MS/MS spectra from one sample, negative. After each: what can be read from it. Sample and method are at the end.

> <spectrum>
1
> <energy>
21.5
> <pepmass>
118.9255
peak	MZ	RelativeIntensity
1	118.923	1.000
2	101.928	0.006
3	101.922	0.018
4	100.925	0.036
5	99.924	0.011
Likely inorganic or metal-containing ion. Retention 2.4 min.

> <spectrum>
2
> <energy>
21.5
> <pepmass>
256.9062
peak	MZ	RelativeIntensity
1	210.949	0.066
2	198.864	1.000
Likely inorganic or metal-containing ion. A better scan would help confirm this. Retention 2.4 min.

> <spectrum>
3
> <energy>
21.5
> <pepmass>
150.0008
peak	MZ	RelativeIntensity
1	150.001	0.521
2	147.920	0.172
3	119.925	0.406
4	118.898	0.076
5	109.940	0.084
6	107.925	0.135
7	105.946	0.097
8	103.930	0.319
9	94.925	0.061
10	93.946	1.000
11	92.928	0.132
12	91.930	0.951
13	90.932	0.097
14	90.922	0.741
Likely inorganic or metal-containing ion. The spectrum may be mixed. Retention 2.4 min.

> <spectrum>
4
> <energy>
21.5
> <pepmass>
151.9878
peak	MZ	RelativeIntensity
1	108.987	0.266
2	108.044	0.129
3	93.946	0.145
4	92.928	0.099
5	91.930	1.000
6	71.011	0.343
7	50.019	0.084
Likely inorganic or metal-containing ion. Retention 2.4 min.

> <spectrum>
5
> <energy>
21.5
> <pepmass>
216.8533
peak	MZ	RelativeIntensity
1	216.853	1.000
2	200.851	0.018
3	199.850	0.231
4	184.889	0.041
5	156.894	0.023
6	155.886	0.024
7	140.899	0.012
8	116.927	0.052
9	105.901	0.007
Likely inorganic or metal-containing ion. Retention 2.4 min.

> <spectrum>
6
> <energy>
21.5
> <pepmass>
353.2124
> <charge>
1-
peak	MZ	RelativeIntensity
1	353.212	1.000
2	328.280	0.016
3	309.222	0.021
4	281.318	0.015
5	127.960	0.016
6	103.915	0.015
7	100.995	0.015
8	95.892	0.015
Ion formula probably C23H29O3-. Retention 2.4 min.

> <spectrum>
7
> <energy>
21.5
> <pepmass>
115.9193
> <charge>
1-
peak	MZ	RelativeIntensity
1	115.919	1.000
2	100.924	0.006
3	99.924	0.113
Likely inorganic or metal-containing ion. A better scan would help confirm this. Retention 2.4 min.

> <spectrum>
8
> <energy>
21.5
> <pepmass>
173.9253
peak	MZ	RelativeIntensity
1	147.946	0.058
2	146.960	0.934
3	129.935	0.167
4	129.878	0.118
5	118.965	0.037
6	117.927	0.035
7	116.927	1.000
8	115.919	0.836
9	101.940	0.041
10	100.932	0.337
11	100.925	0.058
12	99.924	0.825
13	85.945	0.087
Likely inorganic or metal-containing ion. Retention 2.4 min.

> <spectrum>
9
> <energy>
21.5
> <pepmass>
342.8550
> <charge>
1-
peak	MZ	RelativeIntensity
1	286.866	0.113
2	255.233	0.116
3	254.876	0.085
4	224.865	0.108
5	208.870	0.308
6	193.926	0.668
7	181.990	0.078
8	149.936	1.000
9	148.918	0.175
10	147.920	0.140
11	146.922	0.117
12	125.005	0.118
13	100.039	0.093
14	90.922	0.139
Likely inorganic or metal-containing ion. Retention 2.4 min.

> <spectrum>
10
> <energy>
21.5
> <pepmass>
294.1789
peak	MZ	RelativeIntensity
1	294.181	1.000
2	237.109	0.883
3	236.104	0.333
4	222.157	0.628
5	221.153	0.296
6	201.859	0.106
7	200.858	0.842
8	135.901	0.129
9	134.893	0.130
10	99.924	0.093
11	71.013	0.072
The ion is C17H25O4-. What was isolated is the M+1 isotope of that ion. The spectrum may be mixed. Retention 2.4 min.

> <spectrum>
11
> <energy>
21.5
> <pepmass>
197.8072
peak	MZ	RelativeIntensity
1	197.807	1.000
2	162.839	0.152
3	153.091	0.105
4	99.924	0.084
Likely inorganic or metal-containing ion. Retention 2.5 min.

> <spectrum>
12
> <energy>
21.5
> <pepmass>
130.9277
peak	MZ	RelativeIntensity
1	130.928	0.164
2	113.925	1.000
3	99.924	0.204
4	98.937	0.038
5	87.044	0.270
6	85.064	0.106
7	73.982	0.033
Likely inorganic or metal-containing ion. Retention 2.5 min.

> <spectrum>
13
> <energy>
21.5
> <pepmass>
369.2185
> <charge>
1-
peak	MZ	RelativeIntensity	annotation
1	295.182	1.000	C19H23N2O-
2	233.165	0.906	C14H21N2O-
3	131.147	0.554
4	96.947	0.433
5	88.083	0.435
Ion formula probably C22H29N2O3-. A better scan would help confirm this. Retention 2.5 min.

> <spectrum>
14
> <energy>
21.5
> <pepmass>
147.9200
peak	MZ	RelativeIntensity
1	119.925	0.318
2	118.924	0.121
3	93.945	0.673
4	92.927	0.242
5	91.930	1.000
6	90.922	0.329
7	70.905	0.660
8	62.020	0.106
Likely inorganic or metal-containing ion. Retention 2.5 min.

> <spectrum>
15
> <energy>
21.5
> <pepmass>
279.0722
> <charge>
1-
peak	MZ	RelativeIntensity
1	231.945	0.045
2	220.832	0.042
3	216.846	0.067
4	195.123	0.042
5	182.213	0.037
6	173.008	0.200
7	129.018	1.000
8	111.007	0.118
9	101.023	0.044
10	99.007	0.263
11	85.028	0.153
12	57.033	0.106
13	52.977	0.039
The ion is C10H15O9-. Retention 2.5 min.

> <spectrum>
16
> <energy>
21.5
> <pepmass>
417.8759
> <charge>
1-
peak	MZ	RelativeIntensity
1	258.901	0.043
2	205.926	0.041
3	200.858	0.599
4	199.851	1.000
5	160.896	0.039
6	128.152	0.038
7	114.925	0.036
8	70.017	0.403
Likely inorganic or metal-containing ion. Retention 2.5 min.

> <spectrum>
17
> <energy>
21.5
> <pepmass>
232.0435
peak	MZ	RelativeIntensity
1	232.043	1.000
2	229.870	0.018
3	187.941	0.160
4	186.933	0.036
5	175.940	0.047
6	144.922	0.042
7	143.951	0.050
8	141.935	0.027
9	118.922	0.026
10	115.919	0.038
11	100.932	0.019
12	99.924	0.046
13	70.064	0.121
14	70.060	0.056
Likely inorganic or metal-containing ion. Retention 2.6 min.

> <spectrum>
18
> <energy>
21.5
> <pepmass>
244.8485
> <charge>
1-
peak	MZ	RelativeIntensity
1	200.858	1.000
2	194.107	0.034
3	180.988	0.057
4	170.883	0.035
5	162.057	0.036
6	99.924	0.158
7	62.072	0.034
Likely inorganic or metal-containing ion. A better scan would help confirm this. Retention 2.6 min.

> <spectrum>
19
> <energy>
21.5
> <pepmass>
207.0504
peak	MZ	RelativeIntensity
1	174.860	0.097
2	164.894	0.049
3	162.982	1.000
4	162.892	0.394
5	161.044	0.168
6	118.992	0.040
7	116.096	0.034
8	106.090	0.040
Likely inorganic or metal-containing ion. The spectrum may be mixed. Retention 2.6 min.

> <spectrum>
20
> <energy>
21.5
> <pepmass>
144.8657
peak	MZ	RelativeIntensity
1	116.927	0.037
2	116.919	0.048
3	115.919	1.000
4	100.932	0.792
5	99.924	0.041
Likely inorganic or metal-containing ion. The spectrum may be mixed. Retention 2.6 min.

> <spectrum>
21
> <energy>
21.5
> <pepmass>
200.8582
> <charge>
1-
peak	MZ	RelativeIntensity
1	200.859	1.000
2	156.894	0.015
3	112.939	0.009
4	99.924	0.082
Likely inorganic or metal-containing ion. A better scan would help confirm this. Retention 2.6 min.

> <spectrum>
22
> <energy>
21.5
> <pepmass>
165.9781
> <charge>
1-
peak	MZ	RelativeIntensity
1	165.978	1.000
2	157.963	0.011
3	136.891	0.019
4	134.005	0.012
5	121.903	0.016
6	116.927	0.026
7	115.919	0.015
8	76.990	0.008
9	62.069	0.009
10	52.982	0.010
Likely inorganic or metal-containing ion. Retention 2.6 min.

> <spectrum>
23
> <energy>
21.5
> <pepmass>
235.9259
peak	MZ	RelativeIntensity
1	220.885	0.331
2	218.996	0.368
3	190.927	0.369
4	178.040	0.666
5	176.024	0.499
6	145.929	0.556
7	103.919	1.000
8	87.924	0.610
Likely inorganic or metal-containing ion. Retention 2.6 min.

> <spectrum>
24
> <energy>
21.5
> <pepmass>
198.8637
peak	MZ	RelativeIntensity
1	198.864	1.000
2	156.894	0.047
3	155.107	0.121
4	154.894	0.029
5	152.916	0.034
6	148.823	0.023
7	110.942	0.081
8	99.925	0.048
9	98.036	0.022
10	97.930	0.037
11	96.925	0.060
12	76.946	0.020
Likely inorganic or metal-containing ion. The spectrum may be mixed. Retention 2.6 min.

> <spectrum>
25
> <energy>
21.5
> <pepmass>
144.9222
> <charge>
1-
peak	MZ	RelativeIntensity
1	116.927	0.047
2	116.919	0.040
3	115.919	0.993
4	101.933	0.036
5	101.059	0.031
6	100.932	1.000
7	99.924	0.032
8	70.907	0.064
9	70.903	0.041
Likely inorganic or metal-containing ion. Retention 2.6 min.

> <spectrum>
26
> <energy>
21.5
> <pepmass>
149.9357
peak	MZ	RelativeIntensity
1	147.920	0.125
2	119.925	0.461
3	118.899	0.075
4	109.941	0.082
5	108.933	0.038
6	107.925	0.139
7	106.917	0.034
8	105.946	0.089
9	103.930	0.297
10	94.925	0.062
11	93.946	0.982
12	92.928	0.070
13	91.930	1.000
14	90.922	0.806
Likely inorganic or metal-containing ion. Retention 2.6 min.

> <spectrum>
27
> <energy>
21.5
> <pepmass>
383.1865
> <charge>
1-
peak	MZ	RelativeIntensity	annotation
1	219.175	1.000	C15H23O-
2	120.020	0.102
3	108.020	0.669
Ion formula probably C23H27O5-. Retention 2.6 min.

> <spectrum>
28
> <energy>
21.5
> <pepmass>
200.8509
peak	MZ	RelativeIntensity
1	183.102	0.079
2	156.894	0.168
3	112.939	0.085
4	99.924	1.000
Likely inorganic or metal-containing ion. A better scan would help confirm this. The spectrum may be mixed. Retention 2.6 min.

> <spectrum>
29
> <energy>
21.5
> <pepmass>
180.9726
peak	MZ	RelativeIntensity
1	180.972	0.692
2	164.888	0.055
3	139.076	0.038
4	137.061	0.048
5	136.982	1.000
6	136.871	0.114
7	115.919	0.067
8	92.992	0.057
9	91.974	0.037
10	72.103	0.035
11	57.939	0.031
Likely inorganic or metal-containing ion. Retention 2.6 min.

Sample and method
Organism or sample type: Solanum lycopersicum
MS platform: Thermo Q Exactive Plus Orbitrap
Preparation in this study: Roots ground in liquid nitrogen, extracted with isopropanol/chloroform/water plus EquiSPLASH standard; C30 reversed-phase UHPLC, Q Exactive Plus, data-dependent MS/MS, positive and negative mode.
Method: C30 reversed phase, negative mode
Extract: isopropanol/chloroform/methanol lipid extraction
Treatment: hypoxia (48 h waterlogging)
Strain: Moneymaker
Material: roots
Study: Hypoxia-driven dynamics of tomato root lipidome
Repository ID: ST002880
